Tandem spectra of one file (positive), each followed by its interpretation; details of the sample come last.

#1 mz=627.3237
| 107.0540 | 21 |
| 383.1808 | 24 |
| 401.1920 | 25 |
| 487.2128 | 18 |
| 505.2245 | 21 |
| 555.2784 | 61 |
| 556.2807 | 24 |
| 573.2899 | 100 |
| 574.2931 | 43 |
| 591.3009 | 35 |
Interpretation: Precursor loses 2 H2O to 591.3009, 3 H2O to 573.2899. Candidate ion formulas, none certain: C33H47N4O6S+ 0.08. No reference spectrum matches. Retention 4.6 min.

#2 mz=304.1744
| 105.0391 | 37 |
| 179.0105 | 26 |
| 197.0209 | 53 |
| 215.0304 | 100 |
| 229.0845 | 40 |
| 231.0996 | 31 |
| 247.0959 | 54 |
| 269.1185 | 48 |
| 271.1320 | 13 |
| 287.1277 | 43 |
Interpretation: Formula: undetermined. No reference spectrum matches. Retention 4.7 min.

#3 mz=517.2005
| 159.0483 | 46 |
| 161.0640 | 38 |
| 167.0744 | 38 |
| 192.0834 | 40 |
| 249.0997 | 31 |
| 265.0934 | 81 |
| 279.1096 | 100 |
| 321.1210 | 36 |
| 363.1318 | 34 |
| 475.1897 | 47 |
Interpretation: Precursor loses C2H2O to 475.1897. Candidate ion formulas, none certain: C26H33N2O7S+ 0.10. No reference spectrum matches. Retention 5.0 min.

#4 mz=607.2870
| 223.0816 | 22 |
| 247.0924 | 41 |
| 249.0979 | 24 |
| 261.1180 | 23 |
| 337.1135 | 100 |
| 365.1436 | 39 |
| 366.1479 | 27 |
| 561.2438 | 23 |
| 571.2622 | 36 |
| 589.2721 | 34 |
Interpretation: Precursor loses H2O to 589.2721, 2 H2O to 571.2622, C2H6O to 561.2438. Formula: undetermined. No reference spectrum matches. Retention 5.0 min.

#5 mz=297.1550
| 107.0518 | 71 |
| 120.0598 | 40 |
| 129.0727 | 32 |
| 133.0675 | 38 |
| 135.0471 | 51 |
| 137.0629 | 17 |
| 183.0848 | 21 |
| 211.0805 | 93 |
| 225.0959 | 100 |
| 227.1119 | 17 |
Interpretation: Candidate ion formulas, none certain: C16H25O3S+ 0.47. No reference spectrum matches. Retention 5.1 min.

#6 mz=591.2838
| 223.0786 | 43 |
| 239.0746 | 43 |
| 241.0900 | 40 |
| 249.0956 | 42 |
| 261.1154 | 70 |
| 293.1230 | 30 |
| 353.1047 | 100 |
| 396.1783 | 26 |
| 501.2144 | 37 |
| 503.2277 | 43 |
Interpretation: Candidate ion formulas, none certain: C32H39N4O7+ 0.10. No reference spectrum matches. Retention 5.2 min.

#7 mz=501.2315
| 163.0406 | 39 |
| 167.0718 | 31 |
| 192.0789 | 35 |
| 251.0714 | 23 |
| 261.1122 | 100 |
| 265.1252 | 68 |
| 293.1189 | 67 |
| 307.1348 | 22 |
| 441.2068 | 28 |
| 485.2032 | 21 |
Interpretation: Precursor loses C2H4O2 to 441.2068. Candidate ion formulas, none certain: C28H37O6S+ 0.10. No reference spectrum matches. Retention 5.5 min.

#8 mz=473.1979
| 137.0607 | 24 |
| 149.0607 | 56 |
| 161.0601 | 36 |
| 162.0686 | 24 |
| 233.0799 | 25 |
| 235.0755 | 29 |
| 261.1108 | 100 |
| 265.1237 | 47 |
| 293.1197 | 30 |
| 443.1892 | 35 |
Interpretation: Precursor loses CH2O to 443.1892. Candidate ion formulas, none certain: C29H29O6+ 0.44. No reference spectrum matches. Retention 5.6 min.

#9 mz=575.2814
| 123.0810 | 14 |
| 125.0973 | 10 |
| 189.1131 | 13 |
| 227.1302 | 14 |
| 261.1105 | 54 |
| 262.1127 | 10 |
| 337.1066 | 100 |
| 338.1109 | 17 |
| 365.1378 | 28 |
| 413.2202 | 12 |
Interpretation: Candidate ion formulas, none certain: C26H43N2O12+ 0.27. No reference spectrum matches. Retention 5.6 min.

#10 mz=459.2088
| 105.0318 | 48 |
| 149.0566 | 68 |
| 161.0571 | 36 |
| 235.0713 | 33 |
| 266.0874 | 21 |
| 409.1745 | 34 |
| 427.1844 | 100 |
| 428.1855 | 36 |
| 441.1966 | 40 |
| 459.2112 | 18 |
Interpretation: Precursor loses H2O to 441.1966, CH4O to 427.1844. Candidate ion formulas, none certain: C19H31N4O9+ 0.23. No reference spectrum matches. Retention 6.1 min.

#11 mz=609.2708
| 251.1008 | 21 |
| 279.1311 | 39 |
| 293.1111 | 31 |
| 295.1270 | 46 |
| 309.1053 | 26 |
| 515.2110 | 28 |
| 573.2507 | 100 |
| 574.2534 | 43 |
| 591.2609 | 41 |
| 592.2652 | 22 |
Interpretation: Precursor loses H2O to 591.2609, 2 H2O to 573.2507. Candidate ion formulas, none certain: C27H46O13P+ 0.22. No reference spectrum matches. Retention 6.2 min.

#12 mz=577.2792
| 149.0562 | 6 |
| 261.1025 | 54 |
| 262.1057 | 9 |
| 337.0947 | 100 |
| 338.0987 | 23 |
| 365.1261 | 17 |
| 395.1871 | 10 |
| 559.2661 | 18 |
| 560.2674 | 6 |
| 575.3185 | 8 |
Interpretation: Precursor loses H2O to 559.2661. Candidate ion formulas, none certain: C29H41N2O10+ 0.10. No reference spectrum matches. Retention 6.5 min.

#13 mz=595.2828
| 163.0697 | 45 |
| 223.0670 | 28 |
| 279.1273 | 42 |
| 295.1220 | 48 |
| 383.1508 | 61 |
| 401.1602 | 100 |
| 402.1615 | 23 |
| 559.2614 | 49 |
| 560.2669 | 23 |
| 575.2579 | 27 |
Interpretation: Precursor loses 2 H2O to 559.2614. Formula: undetermined. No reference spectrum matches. Retention 6.7 min.

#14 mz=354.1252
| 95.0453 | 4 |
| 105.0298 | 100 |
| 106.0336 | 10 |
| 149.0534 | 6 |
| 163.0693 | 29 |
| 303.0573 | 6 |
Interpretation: Candidate ion formulas, none certain: C12H25N3O5PS+ 0.10. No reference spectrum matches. Retention 6.8 min.

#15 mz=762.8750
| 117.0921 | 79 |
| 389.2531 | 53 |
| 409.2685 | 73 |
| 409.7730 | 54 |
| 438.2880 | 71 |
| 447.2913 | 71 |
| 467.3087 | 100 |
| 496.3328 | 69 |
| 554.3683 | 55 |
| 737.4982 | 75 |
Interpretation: Formula: undetermined. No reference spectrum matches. Retention 11.4 min.

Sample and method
Species: Homo sapiens
Mass spectrometer: maXis
Preparation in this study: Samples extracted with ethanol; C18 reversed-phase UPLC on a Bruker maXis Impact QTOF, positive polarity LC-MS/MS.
Material: oral cavity swab
Clinical group: healthy late preterm infant
Method: C18 RP-UPLC maXis Impact positive mode
Accession: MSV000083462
